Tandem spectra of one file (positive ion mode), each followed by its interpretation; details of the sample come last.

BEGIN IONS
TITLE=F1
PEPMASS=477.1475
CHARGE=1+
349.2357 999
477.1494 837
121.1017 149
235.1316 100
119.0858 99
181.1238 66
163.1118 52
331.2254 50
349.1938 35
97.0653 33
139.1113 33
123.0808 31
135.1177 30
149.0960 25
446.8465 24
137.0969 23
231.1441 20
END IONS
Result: Low-mass fragments fit 121.1017 C9H13+, 119.0858 C9H11+. Elutes at 658 s.

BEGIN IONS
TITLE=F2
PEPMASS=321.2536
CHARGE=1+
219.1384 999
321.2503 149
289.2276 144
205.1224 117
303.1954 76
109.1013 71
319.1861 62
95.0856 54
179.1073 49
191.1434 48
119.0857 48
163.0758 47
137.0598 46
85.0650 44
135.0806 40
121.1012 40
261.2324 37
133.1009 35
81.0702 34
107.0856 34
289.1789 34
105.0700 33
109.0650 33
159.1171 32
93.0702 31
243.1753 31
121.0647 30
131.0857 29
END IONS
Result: Low-mass fragments fit 109.1013 C8H13+, 95.0856 C7H11+. Elutes at 603 s.

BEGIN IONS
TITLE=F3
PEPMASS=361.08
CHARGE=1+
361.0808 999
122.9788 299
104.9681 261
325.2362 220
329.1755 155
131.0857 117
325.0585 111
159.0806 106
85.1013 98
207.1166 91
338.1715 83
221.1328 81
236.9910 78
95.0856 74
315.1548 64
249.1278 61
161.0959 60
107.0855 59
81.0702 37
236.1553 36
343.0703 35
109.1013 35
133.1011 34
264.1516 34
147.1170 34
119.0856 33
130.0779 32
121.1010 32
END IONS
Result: Low-mass fragments fit 147.1170 C11H15+, 133.1011 C10H13+, 131.0857 C10H11+, 121.1010 C9H13+, 119.0856 C9H11+, 109.1013 C8H13+, 107.0855 C8H11+, 95.0856 C7H11+, 85.1013 C6H13+, 81.0702 C6H9+. Elutes at 617 s.

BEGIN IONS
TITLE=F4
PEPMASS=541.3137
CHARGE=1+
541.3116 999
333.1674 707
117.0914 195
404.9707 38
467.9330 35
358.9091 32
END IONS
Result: Low-mass fragments fit 117.0914 C6H13O2+. Elutes at 660 s.

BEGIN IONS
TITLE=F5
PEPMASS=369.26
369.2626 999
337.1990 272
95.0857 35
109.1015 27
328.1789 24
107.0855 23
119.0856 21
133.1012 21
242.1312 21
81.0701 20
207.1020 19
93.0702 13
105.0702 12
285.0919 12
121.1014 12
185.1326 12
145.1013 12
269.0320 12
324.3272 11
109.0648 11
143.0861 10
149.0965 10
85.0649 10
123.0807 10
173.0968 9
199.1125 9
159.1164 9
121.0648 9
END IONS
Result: Low-mass fragments fit 133.1012 C10H13+, 119.0856 C9H11+, 109.1015 C8H13+, 107.0855 C8H11+, 95.0857 C7H11+, 81.0701 C6H9+. Elutes at 597 s.

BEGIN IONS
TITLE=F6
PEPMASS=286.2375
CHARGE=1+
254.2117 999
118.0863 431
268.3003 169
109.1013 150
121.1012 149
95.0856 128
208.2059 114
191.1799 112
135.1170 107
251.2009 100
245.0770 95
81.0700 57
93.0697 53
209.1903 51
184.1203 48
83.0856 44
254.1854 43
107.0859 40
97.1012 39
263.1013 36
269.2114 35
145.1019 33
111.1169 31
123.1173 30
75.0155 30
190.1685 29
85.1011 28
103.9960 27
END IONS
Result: Low-mass fragments fit 118.0863 C5H12NO2+, 109.1013 C8H13+, 95.0856 C7H11+, 81.0700 C6H9+. Elutes at 599 s.

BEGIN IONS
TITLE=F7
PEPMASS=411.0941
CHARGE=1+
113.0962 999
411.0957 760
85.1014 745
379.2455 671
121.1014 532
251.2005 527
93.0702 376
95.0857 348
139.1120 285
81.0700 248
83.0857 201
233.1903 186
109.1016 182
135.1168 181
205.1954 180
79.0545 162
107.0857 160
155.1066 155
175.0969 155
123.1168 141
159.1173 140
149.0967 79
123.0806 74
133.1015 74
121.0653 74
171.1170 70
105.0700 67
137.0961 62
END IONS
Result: Low-mass fragments fit 171.1170 C13H15+, 159.1173 C12H15+, 149.0967 C10H13O+, 139.1120 C9H15O+, 135.1168 C10H15+, 133.1015 C10H13+, 123.1168 C9H15+, 123.0806 C8H11O+, 121.1014 C9H13+, 121.0653 C8H9O+, 113.0962 C7H13O+, 109.1016 C8H13+, 107.0857 C8H11+, 105.0700 C8H9+, 95.0857 C7H11+, 93.0702 C7H9+, 85.1014 C6H13+, 83.0857 C6H11+, 81.0700 C6H9+, 79.0545 C6H7+. Elutes at 632 s.

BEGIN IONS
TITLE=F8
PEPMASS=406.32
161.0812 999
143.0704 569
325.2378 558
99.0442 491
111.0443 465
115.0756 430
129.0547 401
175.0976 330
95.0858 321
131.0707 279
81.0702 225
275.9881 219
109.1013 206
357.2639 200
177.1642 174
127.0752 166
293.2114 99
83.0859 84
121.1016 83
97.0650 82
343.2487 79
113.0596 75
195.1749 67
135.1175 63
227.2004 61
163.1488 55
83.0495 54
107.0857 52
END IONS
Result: Low-mass fragments fit 163.1488 C12H19+, 143.0704 C7H11O3+, 135.1175 C10H15+, 131.0707 C6H11O3+, 129.0547 C6H9O3+, 121.1016 C9H13+, 115.0756 C6H11O2+, 111.0443 C6H7O2+, 109.1013 C8H13+, 107.0857 C8H11+, 99.0442 C5H7O2+, 97.0650 C6H9O+, 95.0858 C7H11+, 83.0859 C6H11+, 83.0495 C5H7O+, 81.0702 C6H9+. Elutes at 658 s.

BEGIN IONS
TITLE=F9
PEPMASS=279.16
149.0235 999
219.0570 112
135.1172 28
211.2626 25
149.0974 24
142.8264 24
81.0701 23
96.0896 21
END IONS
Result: No annotation. Elutes at 663 s.

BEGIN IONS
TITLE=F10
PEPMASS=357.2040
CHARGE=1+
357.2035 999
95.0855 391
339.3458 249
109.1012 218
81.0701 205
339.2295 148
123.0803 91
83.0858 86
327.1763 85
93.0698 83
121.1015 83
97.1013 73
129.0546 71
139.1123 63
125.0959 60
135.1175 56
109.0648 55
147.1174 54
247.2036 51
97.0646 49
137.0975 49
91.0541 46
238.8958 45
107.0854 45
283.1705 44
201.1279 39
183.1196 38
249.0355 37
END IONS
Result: Low-mass fragments fit 147.1174 C11H15+, 139.1123 C9H15O+, 135.1175 C10H15+, 121.1015 C9H13+, 109.1012 C8H13+, 109.0648 C7H9O+, 107.0854 C8H11+, 97.1013 C7H13+, 95.0855 C7H11+, 93.0698 C7H9+, 91.0541 C7H7+, 83.0858 C6H11+, 81.0701 C6H9+. Elutes at 651 s.

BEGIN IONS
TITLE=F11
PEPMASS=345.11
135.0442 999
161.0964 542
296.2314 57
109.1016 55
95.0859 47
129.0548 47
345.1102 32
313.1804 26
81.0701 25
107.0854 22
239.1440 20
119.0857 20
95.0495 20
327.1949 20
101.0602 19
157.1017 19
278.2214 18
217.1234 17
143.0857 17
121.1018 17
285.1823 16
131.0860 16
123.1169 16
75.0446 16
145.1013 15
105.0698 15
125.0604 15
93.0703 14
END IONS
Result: Low-mass fragments fit 109.1016 C8H13+. Elutes at 630 s.

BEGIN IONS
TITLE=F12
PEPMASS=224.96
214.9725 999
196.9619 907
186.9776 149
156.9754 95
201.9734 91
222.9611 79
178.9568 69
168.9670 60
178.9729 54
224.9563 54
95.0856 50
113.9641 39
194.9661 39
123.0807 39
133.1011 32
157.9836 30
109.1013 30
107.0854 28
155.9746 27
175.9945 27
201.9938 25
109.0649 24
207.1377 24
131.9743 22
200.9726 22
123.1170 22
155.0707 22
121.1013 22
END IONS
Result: Reads as inorganic or metal-containing ion. This scan alone may not settle the call. (p = 0.78). Elutes at 600 s.

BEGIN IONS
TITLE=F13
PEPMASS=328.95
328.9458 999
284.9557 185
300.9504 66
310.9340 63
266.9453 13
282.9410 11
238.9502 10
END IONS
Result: Reads as inorganic or metal-containing ion. (p = 0.80). Elutes at 900 s.

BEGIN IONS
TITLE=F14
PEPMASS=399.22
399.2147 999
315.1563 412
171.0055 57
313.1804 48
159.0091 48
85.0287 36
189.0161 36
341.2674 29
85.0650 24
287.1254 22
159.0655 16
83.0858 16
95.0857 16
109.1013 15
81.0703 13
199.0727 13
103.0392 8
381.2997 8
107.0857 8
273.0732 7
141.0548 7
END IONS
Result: Low-mass fragments fit 85.0650 C5H9O+, 85.0287 C4H5O2+. Elutes at 650 s.

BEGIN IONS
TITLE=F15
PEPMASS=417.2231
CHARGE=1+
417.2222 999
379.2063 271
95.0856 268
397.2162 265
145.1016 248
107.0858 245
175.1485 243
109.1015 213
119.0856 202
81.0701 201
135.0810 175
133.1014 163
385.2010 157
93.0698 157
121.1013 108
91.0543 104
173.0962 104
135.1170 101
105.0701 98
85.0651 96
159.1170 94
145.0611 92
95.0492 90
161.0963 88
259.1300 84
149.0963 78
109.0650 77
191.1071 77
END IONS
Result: Low-mass fragments fit 159.1170 C12H15+, 149.0963 C10H13O+, 145.1016 C11H13+, 145.0611 C5H9N2O3+, 135.1170 C10H15+, 135.0810 C9H11O+, 133.1014 C10H13+, 121.1013 C9H13+, 119.0856 C9H11+, 109.1015 C8H13+, 109.0650 C7H9O+, 107.0858 C8H11+, 105.0701 C8H9+, 95.0856 C7H11+, 95.0492 C6H7O+, 93.0698 C7H9+, 91.0543 C7H7+, 85.0651 C5H9O+, 81.0701 C6H9+. Often a marker: 91.0543 (benzyl or tropylium); isomers are possible. Elutes at 607 s.

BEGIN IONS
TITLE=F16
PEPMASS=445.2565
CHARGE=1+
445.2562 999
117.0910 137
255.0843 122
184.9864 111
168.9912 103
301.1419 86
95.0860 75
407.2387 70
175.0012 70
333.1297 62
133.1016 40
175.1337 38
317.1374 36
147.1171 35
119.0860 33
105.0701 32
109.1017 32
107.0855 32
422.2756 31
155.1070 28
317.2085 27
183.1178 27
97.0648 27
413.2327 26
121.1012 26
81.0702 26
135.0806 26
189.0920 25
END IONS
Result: Low-mass fragments fit 155.1070 C9H15O2+, 147.1171 C11H15+, 135.0806 C9H11O+, 133.1016 C10H13+, 121.1012 C9H13+, 119.0860 C9H11+, 117.0910 C6H13O2+, 109.1017 C8H13+, 107.0855 C8H11+, 105.0701 C8H9+, 97.0648 C6H9O+, 95.0860 C7H11+, 81.0702 C6H9+. Elutes at 629 s.

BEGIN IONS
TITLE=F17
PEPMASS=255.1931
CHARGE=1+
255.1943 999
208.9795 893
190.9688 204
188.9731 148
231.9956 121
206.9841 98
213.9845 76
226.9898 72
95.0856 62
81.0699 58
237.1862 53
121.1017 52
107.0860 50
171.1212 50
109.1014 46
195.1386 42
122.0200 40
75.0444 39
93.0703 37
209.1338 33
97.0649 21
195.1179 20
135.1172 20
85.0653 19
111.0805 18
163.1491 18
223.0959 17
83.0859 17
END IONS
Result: No annotation. Elutes at 601 s.

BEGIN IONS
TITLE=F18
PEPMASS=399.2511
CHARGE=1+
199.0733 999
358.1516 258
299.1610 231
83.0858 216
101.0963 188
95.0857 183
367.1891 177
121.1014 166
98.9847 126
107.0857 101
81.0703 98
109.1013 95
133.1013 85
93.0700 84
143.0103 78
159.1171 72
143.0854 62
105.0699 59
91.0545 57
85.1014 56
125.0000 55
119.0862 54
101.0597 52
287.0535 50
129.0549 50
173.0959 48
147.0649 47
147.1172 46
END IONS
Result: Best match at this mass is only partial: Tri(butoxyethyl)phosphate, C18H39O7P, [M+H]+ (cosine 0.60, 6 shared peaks). Low-mass fragments fit 159.1171 C12H15+, 143.0854 C11H11+, 133.1013 C10H13+, 121.1014 C9H13+, 119.0862 C9H11+, 109.1013 C8H13+, 107.0857 C8H11+, 105.0699 C8H9+, 101.0963 C6H13O+, 101.0597 C5H9O2+, 95.0857 C7H11+, 93.0700 C7H9+, 91.0545 C7H7+, 85.1014 C6H13+, 83.0858 C6H11+, 81.0703 C6H9+. Elutes at 631 s.

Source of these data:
Study organism: Pseudonitzschia
MS platform: Q-Exactive
Study design: Untargeted metabolomics of dissolved organic matter from cultures of five Pseudo-nitzschia species and from coastal seawater samples. Cultures were sampled as filtered (DOM) or unfiltered material, alongside culture medium and procedure blanks.
Extract: unfiltered
Setting: coastal seawater site
Material: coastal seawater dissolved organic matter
Title: Pseudonitzschia Metabolomes
MassIVE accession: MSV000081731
